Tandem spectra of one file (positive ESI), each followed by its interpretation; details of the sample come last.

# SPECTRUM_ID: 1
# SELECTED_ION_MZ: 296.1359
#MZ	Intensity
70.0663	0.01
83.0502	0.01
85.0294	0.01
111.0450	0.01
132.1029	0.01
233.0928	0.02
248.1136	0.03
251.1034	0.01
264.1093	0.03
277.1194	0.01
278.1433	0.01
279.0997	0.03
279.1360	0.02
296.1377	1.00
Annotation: Losses from the precursor: CH4O to 264.1093. By mass alone: 132.1029 C6H14NO2+, 111.0450 C6H7O2+, 85.0294 C4H5O2+, 83.0502 C5H7O+, 70.0663 C4H8N+. Retention 117 s.

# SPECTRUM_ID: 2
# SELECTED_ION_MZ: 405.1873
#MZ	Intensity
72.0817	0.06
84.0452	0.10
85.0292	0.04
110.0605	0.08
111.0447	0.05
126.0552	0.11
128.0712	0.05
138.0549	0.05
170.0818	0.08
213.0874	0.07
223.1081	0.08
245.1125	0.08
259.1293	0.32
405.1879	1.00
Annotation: Losses from the precursor: C6H10O4 to 259.1293. Formula candidates: C17H29N2O9+ (score 0.60, explains 95%). If C17H29N2O9+: main product ions: 259.1293 C11H19N2O5+, 223.1081 C11H15N2O3+, 213.0874 C9H13N2O4+, 170.0818 C8H12NO3+, 138.0549 C7H8NO2+, 128.0712 C6H10NO2+, 126.0552 C6H8NO2+, 111.0447 C6H7O2+, 110.0605 C6H8NO+, 85.0292 C4H5O2+, 84.0452 C4H6NO+, 72.0817 C4H10N+. Retention 113 s.

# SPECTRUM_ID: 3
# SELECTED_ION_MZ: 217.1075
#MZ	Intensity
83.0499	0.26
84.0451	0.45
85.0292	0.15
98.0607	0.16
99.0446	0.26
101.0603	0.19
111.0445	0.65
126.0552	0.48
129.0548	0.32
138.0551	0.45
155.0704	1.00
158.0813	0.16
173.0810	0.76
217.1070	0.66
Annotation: Best ion formula, uncertain: C10H17O5+. Retention 115 s.
Candidates for C10H16O5 [M+H]+, with the chance of each: 0.42 Lactone G (AA-DEG), O=C1CCCCC(=O)OCCOCCO1 | 0.58 something else
Peaks: 83.0499 = C5H7O+ (loss of C5H10O4) | 85.0292 = C4H5O2+ (loss of C6H12O3) | 99.0446 = C5H7O2+ (loss of C5H10O3) | 101.0603 = C5H9O2+ (loss of C5H8O3) | 111.0445 = C6H7O2+ (loss of C4H10O3) | 129.0548 = C6H9O3+ (loss of C4H8O2) | 155.0704 = C8H11O3+ (loss of C2H6O2) | 173.0810 = C8H13O4+ (loss of C2H4O) | 217.1070 = C10H17O5+ precursor

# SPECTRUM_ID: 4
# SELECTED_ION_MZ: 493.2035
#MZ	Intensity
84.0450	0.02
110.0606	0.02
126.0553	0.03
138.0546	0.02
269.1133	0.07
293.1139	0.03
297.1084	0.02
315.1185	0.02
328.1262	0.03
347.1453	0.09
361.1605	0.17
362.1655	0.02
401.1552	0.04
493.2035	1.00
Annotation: Ion C20H33N2O12+, likely [M+H]+ of C20H32N2O12; structure open. Retention 113 s.
Peaks: 84.0450 = C4H6NO+ | 110.0606 = C6H8NO+ | 126.0553 = C6H8NO2+ | 138.0546 = C7H8NO2+ | 269.1133 = C12H17N2O5+ | 297.1084 = C13H17N2O6+ (loss of C7H16O6) | 315.1185 = C13H19N2O7+ (loss of C7H14O5) | 328.1262 = C11H22NO10+ (loss of C9H11NO2) | 347.1453 = C14H23N2O8+ (loss of C6H10O4) | 361.1605 = C15H25N2O8+ (loss of C5H8O4) | 401.1552 = C17H25N2O9+ (loss of C3H8O3) | 493.2035 = C20H33N2O12+ precursor

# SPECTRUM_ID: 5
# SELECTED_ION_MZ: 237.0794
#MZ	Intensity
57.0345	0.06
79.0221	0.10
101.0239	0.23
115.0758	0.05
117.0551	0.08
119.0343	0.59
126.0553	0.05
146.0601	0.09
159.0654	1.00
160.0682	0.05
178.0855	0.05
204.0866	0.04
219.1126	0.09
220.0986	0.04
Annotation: Formula candidates: C9H17O5S+ (score 0.72, explains 58%). If right, neutral C9H16O5S, [M+H]+. If C9H17O5S+: fragments: 159.0654 C7H11O4+, 119.0343 C4H7O4+, 117.0551 C5H9O3+, 115.0758 C6H11O2+, 101.0239 C4H5O3+, 79.0221 C2H7OS+, 57.0345 C3H5O+. Retention 117 s.

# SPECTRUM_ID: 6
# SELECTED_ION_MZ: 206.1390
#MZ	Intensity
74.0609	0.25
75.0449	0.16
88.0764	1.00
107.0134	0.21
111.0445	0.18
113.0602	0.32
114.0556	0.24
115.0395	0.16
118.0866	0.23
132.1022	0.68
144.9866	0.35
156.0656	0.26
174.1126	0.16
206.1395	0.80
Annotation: Ion C9H20NO4+, likely [M+H]+ of C9H19NO4; structure open. Retention 114 s.
Peaks: 74.0609 = C3H8NO+ (loss of C6H12O3) | 75.0449 = C3H7O2+ (loss of C6H13NO2) | 88.0764 = C4H10NO+ (loss of C5H10O3) | 111.0445 = C6H7O2+ (loss of C3H13NO2) | 113.0602 = C6H9O2+ (loss of C3H11NO2) | 118.0866 = C5H12NO2+ (loss of C4H8O2) | 132.1022 = C6H14NO2+ (loss of C3H6O2) | 174.1126 = C8H16NO3+ (loss of CH4O) | 206.1395 = C9H20NO4+ precursor

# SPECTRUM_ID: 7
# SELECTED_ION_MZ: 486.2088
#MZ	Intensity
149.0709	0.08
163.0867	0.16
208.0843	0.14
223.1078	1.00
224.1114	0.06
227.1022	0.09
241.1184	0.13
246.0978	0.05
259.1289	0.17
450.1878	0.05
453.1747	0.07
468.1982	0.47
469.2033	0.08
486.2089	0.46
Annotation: Best ion formula, uncertain: C21H32N3O10+. Retention 116 s.
Peaks: 149.0709 = C8H9N2O+ | 163.0867 = C9H11N2O+ | 208.0843 = C10H12N2O3+• | 223.1078 = C11H15N2O3+ | 241.1184 = C11H17N2O4+ | 246.0978 = C10H16NO6+ | 259.1289 = C11H19N2O5+ | 450.1878 = C21H28N3O8+ (loss of 2 H2O) | 468.1982 = C21H30N3O9+ (loss of H2O) | 486.2089 = C21H32N3O10+ precursor

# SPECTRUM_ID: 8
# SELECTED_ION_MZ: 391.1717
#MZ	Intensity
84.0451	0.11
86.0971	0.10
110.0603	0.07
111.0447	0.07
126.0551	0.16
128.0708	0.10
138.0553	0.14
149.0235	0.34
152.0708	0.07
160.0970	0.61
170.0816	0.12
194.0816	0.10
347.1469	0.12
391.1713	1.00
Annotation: Formula candidates: C16H27N2O9+ (score 0.67, explains 92%). If C16H27N2O9+: fragment formulas: 347.1469 C14H23N2O8+, 194.0816 C10H12NO3+, 170.0816 C8H12NO3+, 160.0970 C7H14NO3+, 152.0708 C8H10NO2+, 149.0235 C8H5O3+, 138.0553 C7H8NO2+, 128.0708 C6H10NO2+, 126.0551 C6H8NO2+, 111.0447 C6H7O2+, 110.0603 C6H8NO+, 86.0971 C5H12N+, 84.0451 C4H6NO+. Retention 114 s.

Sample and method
Source given for the study: environmental samples
Extract: PPL solid-phase extraction
Method: laboratory 12
Material: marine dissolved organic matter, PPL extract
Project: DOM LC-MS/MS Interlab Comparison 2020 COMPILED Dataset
